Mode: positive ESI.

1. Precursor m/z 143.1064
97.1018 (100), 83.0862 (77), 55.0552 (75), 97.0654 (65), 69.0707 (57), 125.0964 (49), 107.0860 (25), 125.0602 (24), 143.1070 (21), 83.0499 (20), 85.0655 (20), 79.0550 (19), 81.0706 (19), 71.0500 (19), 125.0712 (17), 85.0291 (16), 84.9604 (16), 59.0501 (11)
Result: Likely formula C8H14O2 ([M+H]+, ion C8H15O2+). It comes off at 10.3 min.
Peaks:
  55.0552 = C4H7+ (C4H8O2 lost)
  59.0501 = C3H7O+ (C5H8O lost)
  69.0707 = C5H9+ (C3H6O2 lost)
  71.0500 = C4H7O+ (C4H8O lost)
  79.0550 = C6H7+ (C2H8O2 lost)
  81.0706 = C6H9+ (C2H6O2 lost)
  83.0499 = C5H7O+ (C3H8O lost)
  83.0862 = C6H11+ (C2H4O2 lost)
  85.0291 = C4H5O2+ (C4H10 lost)
  85.0655 = C5H9O+ (C3H6O lost)
  97.0654 = C6H9O+ (C2H6O lost)
  97.1018 = C7H13+ (CH2O2 lost)
  107.0860 = C8H11+ (2 H2O lost)
  125.0964 = C8H13O+ (H2O lost)
  143.1070 = C8H15O2+ precursor

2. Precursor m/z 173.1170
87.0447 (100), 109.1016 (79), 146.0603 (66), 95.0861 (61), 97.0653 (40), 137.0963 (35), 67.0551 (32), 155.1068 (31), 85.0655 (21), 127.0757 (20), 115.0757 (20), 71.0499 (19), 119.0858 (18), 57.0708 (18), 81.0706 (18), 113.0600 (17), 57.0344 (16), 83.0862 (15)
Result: Likely formula C9H16O3 ([M+H]+, ion C9H17O3+). It comes off at 10.3 min.
Peaks:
  57.0344 = C3H5O+ (C6H12O2 lost)
  57.0708 = C4H9+ (C5H8O3 lost)
  67.0551 = C5H7+ (C4H10O3 lost)
  71.0499 = C4H7O+ (C5H10O2 lost)
  81.0706 = C6H9+ (C3H8O3 lost)
  83.0862 = C6H11+ (C3H6O3 lost)
  85.0655 = C5H9O+ (C4H8O2 lost)
  87.0447 = C4H7O2+ (C5H10O lost)
  95.0861 = C7H11+ (C2H6O3 lost)
  97.0653 = C6H9O+ (C3H8O2 lost)
  109.1016 = C8H13+ (CH2O2 + H2O lost)
  113.0600 = C6H9O2+ (C3H8O lost)
  115.0757 = C6H11O2+ (C3H6O lost)
  119.0858 = C9H11+ (3 H2O lost)
  127.0757 = C7H11O2+ (C2H6O lost)
  137.0963 = C9H13O+ (2 H2O lost)
  155.1068 = C9H15O2+ (H2O lost)

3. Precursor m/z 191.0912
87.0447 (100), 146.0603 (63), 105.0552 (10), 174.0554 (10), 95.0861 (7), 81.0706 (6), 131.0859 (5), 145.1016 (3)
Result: Best ion formula, uncertain: C8H15O5+. This ion alone may not settle the call. It comes off at 10.3 min.
Peaks:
  81.0706 = C6H9+ (C2H6O5 lost)
  87.0447 = C4H7O2+ (C4H8O3 lost)
  95.0861 = C7H11+ (CH4O5 lost)
  105.0552 = C4H9O3+ (C4H6O2 lost)

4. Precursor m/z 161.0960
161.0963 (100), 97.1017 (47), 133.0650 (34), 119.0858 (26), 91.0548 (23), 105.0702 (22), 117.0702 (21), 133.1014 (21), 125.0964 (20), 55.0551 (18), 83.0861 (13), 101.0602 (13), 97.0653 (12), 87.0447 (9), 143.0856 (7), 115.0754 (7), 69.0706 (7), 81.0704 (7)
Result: The ion is C11H13O+. It comes off at 10.3 min.
Peaks:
  55.0551 = C4H7+ (C7H6O lost)
  69.0706 = C5H9+ (C6H4O lost)
  81.0704 = C6H9+ (C5H4O lost)
  91.0548 = C7H7+ (C4H6O lost)
  97.0653 = C6H9O+ (C5H4 lost)
  105.0702 = C8H9+ (C3H4O lost)
  117.0702 = C9H9+ (C2H4O lost)
  119.0858 = C9H11+ (C2H2O lost)
  133.0650 = C9H9O+ (C2H4 lost)
  133.1014 = C10H13+ (CO lost)
  143.0856 = C11H11+ (H2O lost)
  161.0963 = C11H13O+ precursor

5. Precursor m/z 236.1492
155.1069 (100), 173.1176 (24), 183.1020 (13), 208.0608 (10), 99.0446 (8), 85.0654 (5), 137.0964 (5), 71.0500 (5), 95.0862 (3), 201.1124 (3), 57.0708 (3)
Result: Best ion formula, uncertain: C10H22NO5+. It comes off at 10.3 min.
Peaks:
  71.0500 = C4H7O+ (C6H15NO4 lost)
  85.0654 = C5H9O+ (C5H13NO4 lost)
  99.0446 = C5H7O2+ (C5H15NO3 lost)
  137.0964 = C9H13O+ (CH9NO4 lost)
  155.1069 = C9H15O2+ (CH7NO3 lost)
  173.1176 = C9H17O3+ (CH5NO2 lost)
  183.1020 = C10H15O3+ (2 H2O + NH3 lost)

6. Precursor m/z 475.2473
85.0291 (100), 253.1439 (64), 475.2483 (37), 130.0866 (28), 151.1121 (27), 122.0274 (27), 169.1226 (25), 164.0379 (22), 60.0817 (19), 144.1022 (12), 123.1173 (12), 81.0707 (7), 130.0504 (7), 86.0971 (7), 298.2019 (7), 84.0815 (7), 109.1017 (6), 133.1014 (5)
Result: Likely formula C22H38N2O7S ([M+H]+, ion C22H39N2O7S+). It comes off at 10.3 min.
Peaks:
  60.0817 = C3H10N+
  81.0707 = C6H9+
  84.0815 = C5H10N+
  85.0291 = C4H5O2+
  86.0971 = C5H12N+
  109.1017 = C8H13+
  122.0274 = C3H8NO2S+
  123.1173 = C9H15+
  130.0504 = C5H8NO3+
  130.0866 = C6H12NO2+
  133.1014 = C10H13+
  144.1022 = C7H14NO2+
  151.1121 = C10H15O+
  164.0379 = C5H10NO3S+
  169.1226 = C10H17O2+
  253.1439 = C14H21O4+
  298.2019 = C16H28NO4+ (C6H11NO3S lost)
  475.2483 = C22H39N2O7S+ precursor
Chance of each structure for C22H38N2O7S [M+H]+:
  0.15 CCCCCC=CC(CC(=O)OC(CC(=O)[O-])C[N+](C)(C)C)SCC(NC(C)=O)C(=O)O (in silico)
  0.85 something else

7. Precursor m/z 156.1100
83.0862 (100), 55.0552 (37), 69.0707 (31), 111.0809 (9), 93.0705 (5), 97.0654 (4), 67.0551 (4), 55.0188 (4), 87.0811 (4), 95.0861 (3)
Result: Best ion formula, uncertain: C9H15O2+. The selected precursor is its M+1 isotope peak. It comes off at 10.4 min.

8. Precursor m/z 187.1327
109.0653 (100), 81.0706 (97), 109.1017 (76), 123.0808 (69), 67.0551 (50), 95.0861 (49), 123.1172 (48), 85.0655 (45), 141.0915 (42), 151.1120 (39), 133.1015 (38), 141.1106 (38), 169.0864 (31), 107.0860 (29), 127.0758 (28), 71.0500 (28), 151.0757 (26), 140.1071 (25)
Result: Likely formula C10H18O3 ([M+H]+, ion C10H19O3+). It comes off at 10.4 min.
Peaks:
  67.0551 = C5H7+ (C5H12O3 lost)
  71.0500 = C4H7O+ (C6H12O2 lost)
  81.0706 = C6H9+ (C4H10O3 lost)
  85.0655 = C5H9O+ (C5H10O2 lost)
  95.0861 = C7H11+ (C3H8O3 lost)
  107.0860 = C8H11+ (C2H8O3 lost)
  109.0653 = C7H9O+ (C3H10O2 lost)
  109.1017 = C8H13+ (C2H6O3 lost)
  123.0808 = C8H11O+ (C2H8O2 lost)
  123.1172 = C9H15+ (CH2O2 + H2O lost)
  127.0758 = C7H11O2+ (C3H8O lost)
  133.1015 = C10H13+ (3 H2O lost)
  141.0915 = C8H13O2+ (C2H6O lost)
  151.1120 = C10H15O+ (2 H2O lost)

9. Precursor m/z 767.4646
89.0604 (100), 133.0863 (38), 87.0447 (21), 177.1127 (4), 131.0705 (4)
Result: [M+H]+ of C34H70O18, probably HO-PEG17-OH, OCCOCCOCCOCCOCCOCCOCCOCCOCCOCCOCCOCCOCCOCCOCCOCCOCCO. Class: Organooxygen compounds. It comes off at 10.4 min.
Peaks:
  87.0447 = C4H7O2+
  89.0604 = C4H9O2+ (*CCOCCO)
  133.0863 = C6H13O3+ (*CCOCCOCCO)
  177.1127 = C8H17O4+ (*CCOCCOCCOCCO)
Chance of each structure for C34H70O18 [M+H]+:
  0.80 HO-PEG17-OH, OCCOCCOCCOCCOCCOCCOCCOCCOCCOCCOCCOCCOCCOCCOCCOCCOCCO
  0.20 something else

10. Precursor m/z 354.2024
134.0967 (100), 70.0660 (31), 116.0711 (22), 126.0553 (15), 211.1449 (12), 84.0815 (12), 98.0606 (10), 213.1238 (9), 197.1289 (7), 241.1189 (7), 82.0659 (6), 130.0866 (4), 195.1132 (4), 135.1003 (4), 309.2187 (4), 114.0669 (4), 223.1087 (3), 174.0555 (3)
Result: Ranked ion formulas (unconfirmed): C17H28N3O5+ (score 0.88, explains 97%). Top candidate: [M+H]+ of C17H27N3O5. Under C17H28N3O5+: main product ions: 241.1189 C11H17N2O4+, 213.1238 C10H17N2O3+, 211.1449 C11H19N2O2+, 197.1289 C10H17N2O2+, 195.1132 C10H15N2O2+, 134.0967 C9H12N+, 130.0866 C6H12NO2+, 126.0553 C6H8NO2+, 116.0711 C5H10NO2+, 98.0606 C5H8NO+, 84.0815 C5H10N+, 82.0659 C5H8N+, 70.0660 C4H8N+. It comes off at 10.4 min.

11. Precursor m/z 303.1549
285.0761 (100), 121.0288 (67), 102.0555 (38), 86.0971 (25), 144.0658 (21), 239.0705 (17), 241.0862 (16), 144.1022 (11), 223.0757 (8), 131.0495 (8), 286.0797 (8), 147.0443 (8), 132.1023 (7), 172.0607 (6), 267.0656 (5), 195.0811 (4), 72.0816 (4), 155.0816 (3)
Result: Likely formula C13H22N2O6 ([M+H]+, ion C13H23N2O6+). A better scan would help confirm this. It comes off at 10.4 min.
Peaks:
  86.0971 = C5H12N+
  102.0555 = C4H8NO2+
  121.0288 = C7H5O2+ (C6H18N2O4 lost)
  131.0495 = C9H7O+ (C4H16N2O5 lost)
  132.1023 = C6H14NO2+ (C7H9NO4 lost)
  144.0658 = C6H10NO3+ (C7H13NO3 lost)
  144.1022 = C7H14NO2+ (C6H9NO4 lost)
  147.0443 = C9H7O2+ (C4H16N2O4 lost)
  172.0607 = C7H10NO4+ (C6H13NO2 lost)
Chance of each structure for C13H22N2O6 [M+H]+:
  0.13 CC(=O)NC(CCC(=O)NC(CC(C)C)C(=O)O)C(=O)O (in silico)
  0.87 something else

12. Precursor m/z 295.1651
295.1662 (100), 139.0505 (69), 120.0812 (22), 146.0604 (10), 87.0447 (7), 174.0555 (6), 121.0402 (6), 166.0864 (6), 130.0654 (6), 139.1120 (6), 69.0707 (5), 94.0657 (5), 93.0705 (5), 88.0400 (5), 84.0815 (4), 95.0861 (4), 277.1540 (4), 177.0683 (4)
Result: Best ion formula, uncertain: C15H23N2O4+. A better scan would help confirm this. It comes off at 10.4 min.
Peaks:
  69.0707 = C5H9+
  84.0815 = C5H10N+
  87.0447 = C4H7O2+
  88.0400 = C3H6NO2+
  93.0705 = C7H9+
  94.0657 = C6H8N+
  95.0861 = C7H11+
  120.0812 = C8H10N+ (C7H13NO4 lost)
  121.0402 = C6H5N2O+ (C9H18O3 lost)
  130.0654 = C9H8N+ (C6H15NO4 lost)
  139.0505 = C6H7N2O2+ (C9H16O2 lost)
  139.1120 = C9H15O+ (C6H8N2O3 lost)
  146.0604 = C9H8NO+ (C6H15NO3 lost)
  166.0864 = C9H12NO2+ (C6H11NO2 lost)
  295.1662 = C15H23N2O4+ precursor

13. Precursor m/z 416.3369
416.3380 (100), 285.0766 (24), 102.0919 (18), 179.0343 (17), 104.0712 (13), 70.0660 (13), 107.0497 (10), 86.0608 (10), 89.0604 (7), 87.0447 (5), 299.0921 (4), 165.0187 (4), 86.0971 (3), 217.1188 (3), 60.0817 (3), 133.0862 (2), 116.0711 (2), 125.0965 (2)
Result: Small ions: 116.0711 C5H10NO2+, 104.0712 C4H10NO2+, 102.0919 C5H12NO+, 89.0604 C4H9O2+, 87.0447 C4H7O2+, 86.0971 C5H12N+, 86.0608 C4H8NO+, 70.0660 C4H8N+, 60.0817 C3H10N+. Possible markers: 89.0604 (polyethylene glycol unit), 70.0660 (proline immonium). It comes off at 10.4 min.

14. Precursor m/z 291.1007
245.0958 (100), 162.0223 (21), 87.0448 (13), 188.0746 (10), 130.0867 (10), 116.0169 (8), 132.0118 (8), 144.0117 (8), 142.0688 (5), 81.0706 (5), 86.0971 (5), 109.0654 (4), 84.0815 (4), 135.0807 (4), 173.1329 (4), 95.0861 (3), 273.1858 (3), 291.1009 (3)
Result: Ranked ion formulas (unconfirmed): C11H19N2O5S+ (score 0.77, explains 90%). Top candidate: [M+H]+ of C11H18N2O5S. Under C11H19N2O5S+: assigned ions: 245.0958 C10H17N2O3S+, 188.0746 C8H14NO2S+, 162.0223 C5H8NO3S+, 144.0117 C5H6NO2S+, 142.0688 C7H12NS+, 132.0118 C4H6NO2S+, 130.0867 C6H12NO2+, 116.0169 C4H6NOS+, 109.0654 C7H9O+, 87.0448 C4H7O2+, 86.0971 C5H12N+, 81.0706 C6H9+. Mass differences fit CH2O2 to 245.0958. It comes off at 10.4 min.

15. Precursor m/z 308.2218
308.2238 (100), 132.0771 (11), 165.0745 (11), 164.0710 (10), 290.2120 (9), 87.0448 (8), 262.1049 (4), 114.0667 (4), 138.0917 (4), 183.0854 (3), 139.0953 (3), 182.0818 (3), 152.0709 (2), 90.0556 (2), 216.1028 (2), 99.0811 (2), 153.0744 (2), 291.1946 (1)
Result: Best ion formula, uncertain: C18H30NO3+. A better scan would help confirm this. It comes off at 10.4 min.
Peaks:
  87.0448 = C4H7O2+
  90.0556 = C3H8NO2+
  99.0811 = C6H11O+
  138.0917 = C8H12NO+ (C10H18O2 lost)
  152.0709 = C8H10NO2+ (C10H20O lost)
  164.0710 = C9H10NO2+ (C9H20O lost)
  182.0818 = C9H12NO3+ (C9H18 lost)
  290.2120 = C18H28NO2+ (H2O lost)
  308.2238 = C18H30NO3+ precursor

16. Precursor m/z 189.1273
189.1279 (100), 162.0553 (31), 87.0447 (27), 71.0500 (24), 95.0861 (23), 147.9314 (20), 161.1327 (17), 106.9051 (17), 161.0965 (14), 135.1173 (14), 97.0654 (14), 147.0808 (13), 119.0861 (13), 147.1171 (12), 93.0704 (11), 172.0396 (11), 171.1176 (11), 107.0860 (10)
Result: Mass differences fit CO to 161.1327, C2H4 to 161.0965, C2H2O to 147.1171, C3H6 to 147.0808. Small ions: 171.1176 C13H15+, 161.1327 C12H17+, 147.1171 C11H15+, 135.1173 C10H15+, 119.0861 C9H11+, 107.0860 C8H11+, 97.0654 C6H9O+, 95.0861 C7H11+, 93.0704 C7H9+, 71.0500 C4H7O+. It comes off at 10.4 min.

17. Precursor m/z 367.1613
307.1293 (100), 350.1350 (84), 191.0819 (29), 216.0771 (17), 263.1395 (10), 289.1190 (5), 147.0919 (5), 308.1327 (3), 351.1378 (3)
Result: Likely formula C16H19N3O6 ([M+NH4]+, ion C16H23N4O6+). It comes off at 10.5 min.
Peaks:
  147.0919 = C9H11N2+
  191.0819 = C10H11N2O2+ (C6H12N2O4 lost)
  216.0771 = C11H10N3O2+ (C5H13NO4 lost)
  263.1395 = C14H19N2O3+ (C2H4N2O3 lost)
  289.1190 = C15H17N2O4+ (CH6N2O2 lost)
  307.1293 = C15H19N2O5+ (CH4N2O lost)
  350.1350 = C16H20N3O6+ (NH3 lost)

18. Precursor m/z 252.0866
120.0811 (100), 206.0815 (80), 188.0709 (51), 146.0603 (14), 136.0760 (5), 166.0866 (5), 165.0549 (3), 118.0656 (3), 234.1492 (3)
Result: [M+H]+ of C12H13NO5, probably n-carboxyacetyl-d-phenylalanine, O=C(O)CC(=O)NC(Cc1ccccc1)C(=O)O. It comes off at 10.5 min.
Peaks:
  120.0811 = C8H10N+ phenylalanine immonium
  136.0760 = C8H10NO+ (C4H4O4 lost)
  146.0603 = C9H8NO+ (C3H6O4 lost)
  166.0866 = C9H12NO2+ (*NC(Cc1ccccc1)C(=O)O)
  188.0709 = C11H10NO2+ (CH2O2 + H2O lost)
  206.0815 = C11H12NO3+ (CH2O2 lost)
Chance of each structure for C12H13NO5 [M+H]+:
  0.75 n-carboxyacetyl-d-phenylalanine, O=C(O)CC(=O)NC(Cc1ccccc1)C(=O)O
  0.25 something else

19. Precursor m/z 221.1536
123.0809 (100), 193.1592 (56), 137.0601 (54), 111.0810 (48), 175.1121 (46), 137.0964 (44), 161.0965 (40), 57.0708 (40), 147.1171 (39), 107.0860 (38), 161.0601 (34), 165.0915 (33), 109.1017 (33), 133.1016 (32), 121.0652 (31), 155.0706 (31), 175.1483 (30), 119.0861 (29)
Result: Mass differences fit CO to 193.1592, CH2O2 to 175.1483, C2H6O to 175.1121, C4H8 to 165.0915. Small ions: 147.1171 C11H15+, 133.1016 C10H13+, 119.0861 C9H11+, 109.1017 C8H13+, 107.0860 C8H11+, 57.0708 C4H9+. It comes off at 10.5 min.

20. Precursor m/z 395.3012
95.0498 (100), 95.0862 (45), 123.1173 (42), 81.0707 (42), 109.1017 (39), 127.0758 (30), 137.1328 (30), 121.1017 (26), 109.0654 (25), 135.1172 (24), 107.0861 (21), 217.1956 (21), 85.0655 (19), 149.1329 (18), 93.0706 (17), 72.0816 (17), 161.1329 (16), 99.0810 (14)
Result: Ranked ion formulas (unconfirmed): C21H39N4O3+ (score 0.09, explains 100%). Small ions: 161.1329 C12H17+, 149.1329 C11H17+, 137.1328 C10H17+, 135.1172 C10H15+, 123.1173 C9H15+, 121.1017 C9H13+, 109.1017 C8H13+, 107.0861 C8H11+, 99.0810 C6H11O+, 95.0862 C7H11+, 95.0498 C6H7O+, 93.0706 C7H9+, 85.0655 C5H9O+, 81.0707 C6H9+, 72.0816 C4H10N+. It comes off at 10.5 min.

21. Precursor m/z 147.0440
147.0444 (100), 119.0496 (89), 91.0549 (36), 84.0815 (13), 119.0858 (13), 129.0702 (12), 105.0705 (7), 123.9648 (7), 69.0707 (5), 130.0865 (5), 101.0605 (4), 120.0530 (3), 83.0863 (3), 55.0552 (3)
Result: Mass differences fit CO to 119.0496. Small ions: 91.0549 C7H7+, 84.0815 C5H10N+, 69.0707 C5H9+. Possible markers: 91.0549 (benzyl or tropylium). It comes off at 10.5 min.

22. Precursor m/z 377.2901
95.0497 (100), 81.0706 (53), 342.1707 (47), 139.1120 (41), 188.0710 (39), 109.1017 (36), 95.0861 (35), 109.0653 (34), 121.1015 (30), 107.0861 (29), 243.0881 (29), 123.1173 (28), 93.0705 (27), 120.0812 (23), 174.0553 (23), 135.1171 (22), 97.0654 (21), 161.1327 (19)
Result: Small ions: 161.1327 C12H17+, 135.1171 C10H15+, 123.1173 C9H15+, 121.1015 C9H13+, 120.0812 C8H10N+, 109.1017 C8H13+, 107.0861 C8H11+, 97.0654 C6H9O+, 95.0861 C7H11+, 95.0497 C6H7O+, 93.0705 C7H9+, 81.0706 C6H9+. Possible markers: 120.0812 (phenylalanine immonium). It comes off at 10.5 min.

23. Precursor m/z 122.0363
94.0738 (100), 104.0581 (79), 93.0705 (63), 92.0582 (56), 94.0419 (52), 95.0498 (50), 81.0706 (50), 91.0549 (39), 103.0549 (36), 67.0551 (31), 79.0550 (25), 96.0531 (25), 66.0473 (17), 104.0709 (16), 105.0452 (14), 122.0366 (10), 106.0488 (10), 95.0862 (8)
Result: Mass differences fit CO to 94.0419. Small ions: 67.0551 C5H7+. It comes off at 10.5 min.

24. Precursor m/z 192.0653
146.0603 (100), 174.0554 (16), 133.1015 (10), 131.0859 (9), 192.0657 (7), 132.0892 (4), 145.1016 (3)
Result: Likely formula C10H9NO3 ([M+H]+, ion C10H10NO3+). A better scan would help confirm this. It comes off at 10.5 min.
Peaks:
  146.0603 = C9H8NO+ (CH2O2 lost)
  174.0554 = C10H8NO2+ (H2O lost)
  192.0657 = C10H10NO3+ precursor
Chance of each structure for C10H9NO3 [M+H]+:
  0.35 5-hydroxyindole-3-acetic acid, O=C(O)Cc1c[nH]c2ccc(O)cc12
  0.10 (2-oxo-2,3-dihydro-1H-indol-3-yl)acetic acid, O=C(O)CC1C(O)=Nc2ccccc21
  0.55 something else

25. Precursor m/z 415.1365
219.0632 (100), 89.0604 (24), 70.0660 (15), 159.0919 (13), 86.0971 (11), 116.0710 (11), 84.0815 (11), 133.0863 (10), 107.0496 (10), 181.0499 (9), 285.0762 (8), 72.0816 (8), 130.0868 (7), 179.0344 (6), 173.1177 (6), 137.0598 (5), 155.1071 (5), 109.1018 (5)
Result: Ranked ion formulas (unconfirmed): C18H19N6O6+ (score 0.15, explains 100%). Small ions: 159.0919 C10H11N2+, 116.0710 C5H10NO2+, 89.0604 C4H9O2+, 86.0971 C5H12N+, 84.0815 C5H10N+, 72.0816 C4H10N+, 70.0660 C4H8N+. Possible markers: 89.0604 (polyethylene glycol unit). It comes off at 10.5 min.

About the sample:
Organism: Mus musculus
Acquired on: Q-Exactive
Study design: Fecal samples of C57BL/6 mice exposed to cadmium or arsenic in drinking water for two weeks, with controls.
Time: 2 weeks exposure
Material: feces
Method: nanoLC Q-Exactive positive DDA
Medium: drinking water
Strain: C57BL/6
Title: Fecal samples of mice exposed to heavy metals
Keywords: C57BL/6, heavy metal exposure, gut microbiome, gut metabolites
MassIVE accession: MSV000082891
